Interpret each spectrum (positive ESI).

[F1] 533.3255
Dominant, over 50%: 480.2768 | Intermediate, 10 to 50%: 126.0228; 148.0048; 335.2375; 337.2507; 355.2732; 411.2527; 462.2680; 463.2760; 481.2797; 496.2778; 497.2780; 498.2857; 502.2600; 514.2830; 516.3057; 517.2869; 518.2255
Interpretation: Ion formula probably C26H49N2O7S+. Retention 4.2 min.

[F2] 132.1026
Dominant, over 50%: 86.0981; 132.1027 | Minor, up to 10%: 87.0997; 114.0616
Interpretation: Ion formula probably C6H14NO2+. This scan alone may not settle the call. Retention 4.1 min.

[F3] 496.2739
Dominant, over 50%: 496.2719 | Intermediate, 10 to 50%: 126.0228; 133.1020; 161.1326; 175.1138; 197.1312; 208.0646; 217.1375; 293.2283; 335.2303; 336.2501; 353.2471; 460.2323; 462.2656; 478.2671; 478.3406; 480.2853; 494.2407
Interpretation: Ion formula probably C26H42NO6S+. Retention 4.3 min.

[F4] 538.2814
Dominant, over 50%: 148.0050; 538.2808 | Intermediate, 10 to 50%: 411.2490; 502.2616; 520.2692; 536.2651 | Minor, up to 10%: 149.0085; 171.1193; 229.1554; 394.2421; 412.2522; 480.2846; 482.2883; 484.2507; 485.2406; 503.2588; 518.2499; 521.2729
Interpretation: [M+Na]+ of C26H45NO7S; probably Taurocholic acid, CC(CCC(=O)NCCS(=O)(=O)O)C1CCC2C3C(O)CC4CC(O)CCC4(C)C3CC(O)C12C or a near isomer. Likely class: Steroids and steroid derivatives. Retention 4.2 min.
Candidates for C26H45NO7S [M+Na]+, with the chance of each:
- 0.16 taurohyocholic acid, CC(CCC(=O)NCCS(=O)(=O)O)C1CCC2C3C(O)C(O)C4CC(O)CCC4(C)C3CCC12C
- 0.12 Taurocholic acid, CC(CCC(=O)NCCS(=O)(=O)O)C1CCC2C3C(O)CC4CC(O)CCC4(C)C3CC(O)C12C
- 0.04 CC(CCC(=O)NCCS(=O)(=O)O)C1CCC2C3CC(O)C4CC(O)CCC4(C)C3CC(O)C12C
- 0.03 CC(CCC(=O)NCCS(=O)(=O)O)C1CCC2C3C(O)CC4CC(O)CCC4(C)C3C(O)CC12C
- 0.65 other
Fragment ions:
- 538.2808: C26H45NNaO7S+ precursor
- 148.0050: C2H7NNaO3S+

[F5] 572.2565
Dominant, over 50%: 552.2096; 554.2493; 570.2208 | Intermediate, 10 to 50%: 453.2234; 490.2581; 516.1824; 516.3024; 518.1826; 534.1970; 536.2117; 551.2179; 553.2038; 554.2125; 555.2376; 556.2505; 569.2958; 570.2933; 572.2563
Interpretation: Mass differences fit H2O to 554.2493. Retention 4.2 min.

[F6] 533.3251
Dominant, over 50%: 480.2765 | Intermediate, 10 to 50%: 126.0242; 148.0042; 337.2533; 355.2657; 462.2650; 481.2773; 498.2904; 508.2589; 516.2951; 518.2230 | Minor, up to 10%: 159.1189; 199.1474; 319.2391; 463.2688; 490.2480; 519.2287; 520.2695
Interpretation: The ion is C26H49N2O7S+. This scan alone may not settle the call. Retention 4.0 min.

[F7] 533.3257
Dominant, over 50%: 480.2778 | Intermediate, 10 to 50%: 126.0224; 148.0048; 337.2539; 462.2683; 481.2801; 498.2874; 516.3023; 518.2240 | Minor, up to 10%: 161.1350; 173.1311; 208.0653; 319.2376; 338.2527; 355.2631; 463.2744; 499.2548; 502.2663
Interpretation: [M+NH4]+ of C26H45NO7S; a weak lead is taurohyocholic acid, CC(CCC(=O)NCCS(=O)(=O)O)C1CCC2C3C(O)C(O)C4CC(O)CCC4(C)C3CCC12C or something close to it. Likely class: Steroids and steroid derivatives. Retention 4.0 min.
Candidates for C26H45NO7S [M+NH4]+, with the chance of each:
- 0.15 taurohyocholic acid, CC(CCC(=O)NCCS(=O)(=O)O)C1CCC2C3C(O)C(O)C4CC(O)CCC4(C)C3CCC12C
- 0.85 other
Fragment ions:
- 516.3023: C26H46NO7S+ (loss of NH3)
- 480.2778: C26H42NO5S+ (loss of 2 H2O + NH3)
- 462.2683: C26H40NO4S+ (loss of H9NO3)
- 355.2631: C24H35O2+
- 338.2527: C20H36NOS+
- 319.2376: C19H31N2O2+
- 208.0653: C7H14NO4S+
- 126.0224: C2H8NO3S+

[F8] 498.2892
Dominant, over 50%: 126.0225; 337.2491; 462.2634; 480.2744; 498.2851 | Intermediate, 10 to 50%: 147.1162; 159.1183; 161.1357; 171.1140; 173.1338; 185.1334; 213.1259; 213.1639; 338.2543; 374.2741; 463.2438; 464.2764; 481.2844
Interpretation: Small ions: 173.1338 C13H17+, 159.1183 C12H15+. Retention 4.0 min.

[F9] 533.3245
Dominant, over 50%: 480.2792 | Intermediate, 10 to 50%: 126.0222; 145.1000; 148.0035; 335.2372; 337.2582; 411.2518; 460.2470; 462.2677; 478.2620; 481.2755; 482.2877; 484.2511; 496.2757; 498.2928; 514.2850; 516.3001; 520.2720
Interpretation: [M+NH4]+ of C26H45NO7S; a weak lead is Taurocholic acid, CC(CCC(=O)NCCS(=O)(=O)O)C1CCC2C3C(O)CC4CC(O)CCC4(C)C3CC(O)C12C or something close to it. Likely class: Steroids and steroid derivatives. Retention 4.2 min.
Fragment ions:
- 516.3001: C26H46NO7S+ (loss of NH3)
- 498.2928: C26H44NO6S+ (loss of H2O + NH3)
- 481.2755: C25H41N2O5S+ (loss of CH8O2)
- 480.2792: C26H42NO5S+ (loss of 2 H2O + NH3)
- 462.2677: C26H40NO4S+ (loss of H9NO3)
- 411.2518: C21H35N2O6+
- 126.0222: C2H8NO3S+

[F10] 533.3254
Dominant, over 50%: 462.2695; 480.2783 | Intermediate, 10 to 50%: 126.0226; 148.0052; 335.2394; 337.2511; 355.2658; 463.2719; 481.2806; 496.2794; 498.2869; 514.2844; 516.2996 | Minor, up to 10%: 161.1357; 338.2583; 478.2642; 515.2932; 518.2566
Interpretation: [M+NH4]+ of C26H45NO7S; a weak lead is taurohyocholic acid, CC(CCC(=O)NCCS(=O)(=O)O)C1CCC2C3C(O)C(O)C4CC(O)CCC4(C)C3CCC12C or something close to it. Likely class: Steroids and steroid derivatives. Retention 4.2 min.
Candidates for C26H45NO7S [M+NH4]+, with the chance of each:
- 0.14 taurohyocholic acid, CC(CCC(=O)NCCS(=O)(=O)O)C1CCC2C3C(O)C(O)C4CC(O)CCC4(C)C3CCC12C
- 0.86 other
Fragment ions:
- 516.2996: C26H46NO7S+ (loss of NH3)
- 480.2783: C26H42NO5S+ (loss of 2 H2O + NH3)
- 462.2695: C26H40NO4S+ (loss of H9NO3)
- 355.2658: C24H35O2+
- 337.2511: C19H33N2O3+
- 335.2394: C24H31O+
- 161.1357: C9H21S+
- 126.0226: C2H8NO3S+

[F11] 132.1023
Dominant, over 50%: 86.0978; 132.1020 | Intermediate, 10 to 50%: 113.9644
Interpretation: Ion formula probably C6H14NO2+. This scan alone may not settle the call. Retention 4.1 min.

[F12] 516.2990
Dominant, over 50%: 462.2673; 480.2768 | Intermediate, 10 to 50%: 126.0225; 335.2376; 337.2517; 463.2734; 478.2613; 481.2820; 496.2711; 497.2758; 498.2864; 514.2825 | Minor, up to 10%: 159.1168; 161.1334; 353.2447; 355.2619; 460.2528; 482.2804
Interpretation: The ion is C26H46NO7S+. This scan alone may not settle the call. Retention 4.2 min.

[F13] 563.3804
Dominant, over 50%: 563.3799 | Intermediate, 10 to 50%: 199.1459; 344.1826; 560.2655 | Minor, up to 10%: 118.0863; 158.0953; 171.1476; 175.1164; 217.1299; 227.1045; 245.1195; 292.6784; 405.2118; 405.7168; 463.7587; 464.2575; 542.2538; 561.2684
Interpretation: Ion formula probably C30H51N4O6+. This scan alone may not settle the call. Retention 4.1 min.

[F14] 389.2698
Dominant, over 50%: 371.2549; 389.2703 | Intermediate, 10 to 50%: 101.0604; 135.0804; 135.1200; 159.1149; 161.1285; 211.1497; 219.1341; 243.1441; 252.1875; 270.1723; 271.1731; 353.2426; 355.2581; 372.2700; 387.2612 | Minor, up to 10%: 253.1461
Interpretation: The ion is C24H37O4+. This scan alone may not settle the call. Retention 4.4 min.

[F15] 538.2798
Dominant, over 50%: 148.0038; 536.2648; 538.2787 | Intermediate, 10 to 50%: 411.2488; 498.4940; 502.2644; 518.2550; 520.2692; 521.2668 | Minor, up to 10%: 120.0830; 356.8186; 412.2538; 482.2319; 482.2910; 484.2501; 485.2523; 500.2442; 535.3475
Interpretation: Mass differences fit 3 H2O to 484.2501. Ranked ion formulas (unconfirmed): C24H45NO10P+ (73% of fragment height). Retention 4.2 min.

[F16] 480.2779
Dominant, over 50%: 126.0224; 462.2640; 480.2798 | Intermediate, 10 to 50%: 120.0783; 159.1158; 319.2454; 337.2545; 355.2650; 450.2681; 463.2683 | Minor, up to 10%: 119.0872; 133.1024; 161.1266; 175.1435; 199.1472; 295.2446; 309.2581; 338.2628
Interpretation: The ion is C26H42NO5S+. Likely class: Steroids and steroid derivatives. May be an in-source fragment. Retention 4.0 min.
Fragment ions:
- 480.2798: C26H42NO5S+ precursor
- 450.2681: C25H40NO4S+ (loss of CH2O)
- 355.2650: C24H35O2+
- 337.2545: C24H33O+
- 319.2454: C21H35S+
- 309.2581: C23H33+
- 295.2446: C22H31+
- 133.1024: C10H13+
- 126.0224: C2H8NO3S+

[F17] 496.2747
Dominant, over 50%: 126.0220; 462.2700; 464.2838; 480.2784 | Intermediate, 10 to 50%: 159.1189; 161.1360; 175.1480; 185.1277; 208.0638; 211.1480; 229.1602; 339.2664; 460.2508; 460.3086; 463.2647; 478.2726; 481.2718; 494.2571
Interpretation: Ion formula probably C26H42NO6S+. This scan alone may not settle the call. Retention 4.4 min.

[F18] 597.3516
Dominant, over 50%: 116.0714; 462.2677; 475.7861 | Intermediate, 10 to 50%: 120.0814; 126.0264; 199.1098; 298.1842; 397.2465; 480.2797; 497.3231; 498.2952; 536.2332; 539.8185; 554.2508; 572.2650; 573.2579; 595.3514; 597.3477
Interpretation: Small ions: 120.0814 C8H10N+, 116.0714 C5H10NO2+. Retention 4.4 min.

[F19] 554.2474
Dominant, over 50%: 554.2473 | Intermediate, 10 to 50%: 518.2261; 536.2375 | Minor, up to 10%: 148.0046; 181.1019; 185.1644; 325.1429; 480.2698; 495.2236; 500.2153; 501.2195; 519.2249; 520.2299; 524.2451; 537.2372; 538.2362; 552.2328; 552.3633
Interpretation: Mass differences fit H2O to 536.2375. Ranked ion formulas (unconfirmed): C27H35F3N3O6+ (62% of fragment height). Retention 4.0 min.

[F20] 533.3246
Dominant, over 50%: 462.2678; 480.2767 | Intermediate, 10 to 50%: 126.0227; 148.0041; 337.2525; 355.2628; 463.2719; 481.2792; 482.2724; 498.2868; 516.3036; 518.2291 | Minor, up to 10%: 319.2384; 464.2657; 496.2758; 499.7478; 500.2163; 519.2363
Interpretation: The ion is C26H49N2O7S+. Likely class: Steroids and steroid derivatives. This scan alone may not settle the call. Retention 4.0 min.
Fragment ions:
- 516.3036: C26H46NO7S+ (loss of NH3)
- 482.2724: C26H42O6S+•
- 462.2678: C26H40NO4S+ (loss of H9NO3)
- 355.2628: C24H35O2+
- 319.2384: C19H31N2O2+
- 126.0227: C2H8NO3S+

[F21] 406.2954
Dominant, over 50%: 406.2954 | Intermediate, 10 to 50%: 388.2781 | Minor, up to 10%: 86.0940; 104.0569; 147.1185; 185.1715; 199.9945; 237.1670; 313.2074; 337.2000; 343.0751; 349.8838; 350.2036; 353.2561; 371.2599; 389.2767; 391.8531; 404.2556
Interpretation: Ion formula probably C24H40NO4+. Retention 4.2 min.

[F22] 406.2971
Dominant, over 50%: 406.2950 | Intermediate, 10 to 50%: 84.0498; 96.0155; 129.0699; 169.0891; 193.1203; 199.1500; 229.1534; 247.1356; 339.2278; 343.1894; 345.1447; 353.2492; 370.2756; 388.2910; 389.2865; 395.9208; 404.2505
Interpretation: Ion formula probably C24H40NO4+. This scan alone may not settle the call. Retention 4.3 min.

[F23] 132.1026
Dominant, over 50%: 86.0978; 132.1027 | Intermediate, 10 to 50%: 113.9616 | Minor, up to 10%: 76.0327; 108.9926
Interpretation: The ion is C6H14NO2+. This scan alone may not settle the call. Retention 4.2 min.

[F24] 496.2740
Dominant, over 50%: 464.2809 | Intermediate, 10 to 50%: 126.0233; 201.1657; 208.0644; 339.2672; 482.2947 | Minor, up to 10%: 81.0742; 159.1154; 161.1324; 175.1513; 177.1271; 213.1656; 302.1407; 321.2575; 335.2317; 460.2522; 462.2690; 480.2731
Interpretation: Ion formula probably C26H42NO6S+. This scan alone may not settle the call. Retention 4.3 min.

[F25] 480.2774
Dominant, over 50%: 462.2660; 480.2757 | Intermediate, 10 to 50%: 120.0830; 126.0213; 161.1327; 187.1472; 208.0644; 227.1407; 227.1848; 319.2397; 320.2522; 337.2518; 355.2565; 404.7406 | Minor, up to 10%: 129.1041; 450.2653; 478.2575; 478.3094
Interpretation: Small ions: 161.1327 C12H17+. Retention 4.0 min.

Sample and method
Organism: Mus musculus
MS platform: maXis
Genotype: Iga knockout
Time: 11 months
Treatment: high-fat diet
Method: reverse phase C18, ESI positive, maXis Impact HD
Antibiotics: none
Extract: ethanol-water (9:1)
Health: SI, NASH, obese, no IgA
Strain: C57Bl/6
Material: feces
Dataset: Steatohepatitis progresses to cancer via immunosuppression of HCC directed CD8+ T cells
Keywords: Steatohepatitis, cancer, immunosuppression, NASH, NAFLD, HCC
